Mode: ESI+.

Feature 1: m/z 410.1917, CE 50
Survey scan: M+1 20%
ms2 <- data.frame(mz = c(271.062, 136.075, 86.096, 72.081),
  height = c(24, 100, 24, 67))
C19H28N3O7+; most likely C19H27N3O7 as [M+H]+. No structure assigned. A better scan would help confirm this. tR 527 s.
Fragment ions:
  72.081 C4H10N+
  86.096 C5H12N+
  136.075 C8H10NO+

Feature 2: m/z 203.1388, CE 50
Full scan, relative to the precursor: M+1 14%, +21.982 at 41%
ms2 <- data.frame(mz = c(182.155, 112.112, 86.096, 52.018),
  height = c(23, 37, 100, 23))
C9H19N2O3+; most likely C9H18N2O3 as [M+H]+. No structure assigned. tR 527 s.
Candidates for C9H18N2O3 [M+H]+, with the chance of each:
  Leu-ala, CC(C)CC(N)C(=O)NC(C)C(=O)O, p=42%
  none of these, p=58%
Fragment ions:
  52.018 C3H2N+
  86.096 C5H12N+
  112.112 C7H14N+

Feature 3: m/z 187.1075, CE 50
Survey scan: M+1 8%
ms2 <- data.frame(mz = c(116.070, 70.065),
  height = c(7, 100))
[M+H]+ of C8H14N2O3; a weak lead is Alanyl-proline, CC(N)C(=O)N1CCCC1C(=O)O or something close to it. Class: Carboxylic acids and derivatives. tR 528 s.
Candidates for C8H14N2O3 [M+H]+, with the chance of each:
  Alanyl-proline, CC(N)C(=O)N1CCCC1C(=O)O, p=63%
  none of these, p=37%
Fragment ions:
  70.065 C4H8N+
  116.070 C5H10NO2+

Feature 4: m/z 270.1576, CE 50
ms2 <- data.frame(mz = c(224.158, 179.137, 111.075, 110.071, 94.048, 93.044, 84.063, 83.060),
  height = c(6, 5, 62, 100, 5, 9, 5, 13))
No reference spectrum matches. No formula scored well. By mass alone: 110.071 C5H8N3+, 93.044 C5H5N2+, 83.060 C4H7N2+. Often a marker: 110.071 (histidine immonium); isomers are possible. The spectrum may be mixed. tR 529 s.

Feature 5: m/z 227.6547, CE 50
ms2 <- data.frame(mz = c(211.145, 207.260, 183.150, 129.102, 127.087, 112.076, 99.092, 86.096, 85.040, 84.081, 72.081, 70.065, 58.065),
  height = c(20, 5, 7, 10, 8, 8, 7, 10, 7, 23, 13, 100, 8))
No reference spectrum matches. No formula scored well. tR 528 s.

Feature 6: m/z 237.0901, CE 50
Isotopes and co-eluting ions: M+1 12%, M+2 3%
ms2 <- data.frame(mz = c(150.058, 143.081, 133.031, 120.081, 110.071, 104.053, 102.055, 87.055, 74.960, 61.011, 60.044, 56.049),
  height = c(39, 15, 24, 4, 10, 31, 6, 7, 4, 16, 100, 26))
[M+H]+ of C8H16N2O4S; a weak lead is Serylmethionine, CSCCC(NC(=O)C(N)CO)C(=O)O or something close to it. Class: Carboxylic acids and derivatives. tR 528 s.
Candidates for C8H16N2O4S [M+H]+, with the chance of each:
  Serylmethionine, CSCCC(NC(=O)C(N)CO)C(=O)O, p=65%
  none of these, p=35%
Fragment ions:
  56.049 C3H6N+
  60.044 C2H6NO+
  61.011 C2H5S+
  87.055 C3H7N2O+
  102.055 C4H8NO2+
  104.053 C4H10NS+
  120.081 C8H10N+
  133.031 C5H9O2S+
  143.081 C6H11N2O2+
  150.058 C5H12NO2S+

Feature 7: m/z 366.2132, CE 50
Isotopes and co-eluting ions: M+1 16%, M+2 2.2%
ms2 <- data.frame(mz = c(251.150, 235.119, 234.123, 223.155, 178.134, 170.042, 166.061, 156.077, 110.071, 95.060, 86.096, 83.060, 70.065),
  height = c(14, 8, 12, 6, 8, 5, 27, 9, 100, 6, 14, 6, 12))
[M+H]+ of C17H27N5O4; a weak lead is CC(C)CC(N)C(=O)NC(Cc1cnc[nH]1)C(=O)N1CCCC1C(=O)O or something close to it. tR 529 s.
Candidates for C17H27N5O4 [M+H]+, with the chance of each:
  CC(C)CC(N)C(=O)NC(Cc1cnc[nH]1)C(=O)N1CCCC1C(=O)O, p=39%
  CCC(C)C(N)C(=O)NC(Cc1cnc[nH]1)C(=O)N1CCCC1C(=O)O, p=17%
  none of these, p=44%
Fragment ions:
  70.065 C4H8N+
  83.060 C4H7N2+
  86.096 C5H12N+
  95.060 C5H7N2+
  110.071 C5H8N3+
  156.077 C6H10N3O2+
  166.061 C7H8N3O2+
  178.134 C10H16N3+
  223.155 C11H19N4O+
  234.123 C12H16N3O2+
  235.119 C11H15N4O2+
  251.150 C12H19N4O2+

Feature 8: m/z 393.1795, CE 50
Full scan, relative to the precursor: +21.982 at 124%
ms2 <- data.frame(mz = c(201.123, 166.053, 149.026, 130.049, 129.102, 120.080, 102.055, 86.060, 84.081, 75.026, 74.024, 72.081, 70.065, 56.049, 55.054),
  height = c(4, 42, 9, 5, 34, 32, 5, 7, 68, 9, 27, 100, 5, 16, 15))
Ion formula probably C15H29N4O6S+. tR 527 s.
Fragment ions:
  55.054 C4H7+
  56.049 C3H6N+
  70.065 C4H8N+
  72.081 C4H10N+
  74.024 C2H4NO2+
  84.081 C5H10N+
  86.060 C4H8NO+
  102.055 C4H8NO2+
  120.080 C8H10N+
  129.102 C6H13N2O+
  130.049 C5H8NO3+
  149.026 C5H9O3S+
  166.053 C5H12NO3S+
  201.123 C9H17N2O3+

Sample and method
Organism: Escherichia coli
Mass spectrometer: Thermo Orbitrap Exploris 240
Sample metadata: time: 4 h; material: culture supernatant; dose: 4x MIC; strain: clinical isolate
Data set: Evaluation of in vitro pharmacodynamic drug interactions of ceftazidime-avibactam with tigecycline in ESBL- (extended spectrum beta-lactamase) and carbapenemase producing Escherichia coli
